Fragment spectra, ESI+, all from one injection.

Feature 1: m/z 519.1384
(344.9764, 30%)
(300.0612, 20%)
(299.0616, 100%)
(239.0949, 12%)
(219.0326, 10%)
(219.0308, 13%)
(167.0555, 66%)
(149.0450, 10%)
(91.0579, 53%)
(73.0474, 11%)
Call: Likely siloxane background ion. tR 2300 s.

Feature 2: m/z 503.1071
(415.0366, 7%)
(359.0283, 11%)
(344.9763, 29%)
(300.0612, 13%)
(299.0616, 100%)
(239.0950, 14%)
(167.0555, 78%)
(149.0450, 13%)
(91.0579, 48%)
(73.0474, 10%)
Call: Likely siloxane background ion. tR 2320 s.

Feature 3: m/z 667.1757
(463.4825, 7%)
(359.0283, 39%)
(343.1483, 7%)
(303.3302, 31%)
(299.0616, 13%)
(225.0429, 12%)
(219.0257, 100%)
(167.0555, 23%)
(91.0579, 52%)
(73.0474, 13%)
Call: Likely siloxane background ion. A better scan would help confirm this. tR 2316 s.

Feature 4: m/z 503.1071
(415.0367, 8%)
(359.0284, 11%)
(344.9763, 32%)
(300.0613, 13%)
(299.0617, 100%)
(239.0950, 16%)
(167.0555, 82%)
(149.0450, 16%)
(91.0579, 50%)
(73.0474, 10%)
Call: Likely siloxane background ion. tR 2353 s.

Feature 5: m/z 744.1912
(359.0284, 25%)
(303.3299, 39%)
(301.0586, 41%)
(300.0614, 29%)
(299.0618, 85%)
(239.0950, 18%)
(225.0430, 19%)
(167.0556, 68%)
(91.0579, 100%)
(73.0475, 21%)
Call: Likely siloxane background ion. tR 2337 s.

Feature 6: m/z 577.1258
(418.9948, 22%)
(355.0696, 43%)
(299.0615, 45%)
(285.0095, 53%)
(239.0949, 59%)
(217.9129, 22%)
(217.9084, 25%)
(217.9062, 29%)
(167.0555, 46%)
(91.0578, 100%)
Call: Likely siloxane background ion. tR 2296 s.

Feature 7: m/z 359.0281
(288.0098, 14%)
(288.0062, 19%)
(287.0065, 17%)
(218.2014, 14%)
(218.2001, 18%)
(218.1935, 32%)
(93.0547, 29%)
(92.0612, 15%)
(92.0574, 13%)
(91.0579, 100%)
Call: Low-mass fragments fit 93.0547 C3H9O3+. Formula: undetermined. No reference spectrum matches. tR 2351 s.

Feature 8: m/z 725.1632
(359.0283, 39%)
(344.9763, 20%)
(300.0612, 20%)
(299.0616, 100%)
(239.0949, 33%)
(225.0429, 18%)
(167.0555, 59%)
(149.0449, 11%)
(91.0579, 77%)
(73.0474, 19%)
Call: Likely siloxane background ion. tR 2329 s.

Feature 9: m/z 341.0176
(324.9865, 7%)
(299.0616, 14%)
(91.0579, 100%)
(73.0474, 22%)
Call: Ranked ion formulas (unconfirmed): C14H14ClN2O2S2+ (score 0.09, explains 37%). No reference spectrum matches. tR 2327 s.

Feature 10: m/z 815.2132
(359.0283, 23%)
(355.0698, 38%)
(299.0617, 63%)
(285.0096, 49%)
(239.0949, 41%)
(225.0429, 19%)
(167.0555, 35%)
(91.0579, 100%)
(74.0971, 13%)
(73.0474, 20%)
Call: Likely siloxane background ion. tR 2300 s.

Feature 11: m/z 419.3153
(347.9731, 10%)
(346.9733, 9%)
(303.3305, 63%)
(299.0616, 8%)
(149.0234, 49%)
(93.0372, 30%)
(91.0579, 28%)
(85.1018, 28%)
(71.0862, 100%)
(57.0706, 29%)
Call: Tentatively Maxacalcitol, C=C1C(=CC=C2CCCC3(C)C2CCC3C(C)OCCC(C)(C)O)CC(O)CC1O (C26H42O4, [M+H]+). Class: Benzene and substituted derivatives. tR 2340 s.
Peak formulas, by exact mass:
149.0234 C8H5O3+
85.1018 C6H13+
71.0862 C5H11+
57.0706 C4H9+
Candidates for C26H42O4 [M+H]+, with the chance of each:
Maxacalcitol, C=C1C(=CC=C2CCCC3(C)C2CCC3C(C)OCCC(C)(C)O)CC(O)CC1O (58%)
Diisononyl phthalate, CC(C)CCCCCCOC(=O)c1ccccc1C(=O)OCCCCCCC(C)C (10%)
Dinonyl phthalate, CCCCCCCCCOC(=O)c1ccccc1C(=O)OCCCCCCCCC (4%)
something else (28%)

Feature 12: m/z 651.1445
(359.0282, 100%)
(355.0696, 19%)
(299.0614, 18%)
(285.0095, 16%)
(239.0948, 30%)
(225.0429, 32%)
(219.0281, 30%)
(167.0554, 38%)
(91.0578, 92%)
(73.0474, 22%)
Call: Likely siloxane background ion. tR 2317 s.

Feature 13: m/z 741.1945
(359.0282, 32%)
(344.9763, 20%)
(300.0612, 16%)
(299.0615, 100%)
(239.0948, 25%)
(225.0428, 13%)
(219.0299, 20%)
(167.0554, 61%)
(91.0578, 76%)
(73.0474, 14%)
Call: Likely siloxane background ion. tR 2325 s.

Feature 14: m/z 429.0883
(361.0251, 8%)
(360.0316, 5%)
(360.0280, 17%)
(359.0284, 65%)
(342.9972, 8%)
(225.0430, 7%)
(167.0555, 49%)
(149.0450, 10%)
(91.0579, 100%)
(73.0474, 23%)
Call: Likely siloxane background ion. tR 2335 s.

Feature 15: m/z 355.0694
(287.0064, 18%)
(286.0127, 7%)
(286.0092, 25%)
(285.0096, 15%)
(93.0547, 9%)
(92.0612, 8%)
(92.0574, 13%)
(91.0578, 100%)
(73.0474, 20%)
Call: Likely siloxane background ion. A better scan would help confirm this. tR 2327 s.

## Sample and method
Organism or sample type: Vipera
Instrument: Q Exactive HF
Preparation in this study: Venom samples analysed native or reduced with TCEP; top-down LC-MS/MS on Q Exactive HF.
Study design: Top-down proteomics of venoms from twelve Turkish viper species. Each venom was analysed native and after reduction with TCEP to characterise venom proteoforms including disulfide-bonded ones.
Treatment: reduced with TCEP
Material: venom
Dataset: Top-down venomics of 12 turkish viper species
Tags: Venom, Top-down proteomics, Top-down venomics
